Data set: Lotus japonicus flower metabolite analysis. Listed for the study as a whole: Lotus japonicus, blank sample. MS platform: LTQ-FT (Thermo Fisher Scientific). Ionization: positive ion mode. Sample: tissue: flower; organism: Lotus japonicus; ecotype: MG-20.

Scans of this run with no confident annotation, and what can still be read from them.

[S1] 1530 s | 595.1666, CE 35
415.1689 2
433.1008 100 C17H21O13+
434.1407 14
576.8667 2
Tentative composition C27H31O15+. This scan alone may not settle the call. (p = 0.82)

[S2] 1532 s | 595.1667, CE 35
415.1737 2
433.1134 100 C21H21O10+
434.1299 16
576.8954 3
Tentative composition C27H31O15+. (p = 0.84)

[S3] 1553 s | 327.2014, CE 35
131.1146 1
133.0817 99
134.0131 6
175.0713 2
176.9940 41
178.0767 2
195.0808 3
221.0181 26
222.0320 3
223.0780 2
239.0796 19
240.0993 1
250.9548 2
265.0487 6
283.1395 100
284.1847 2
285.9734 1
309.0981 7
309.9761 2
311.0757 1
[M+H]+ of C14H30O8, probably heptaethylene glycol, OCCOCCOCCOCCOCCOCCOCCO. Much of the strong signal is not assigned to this ion.
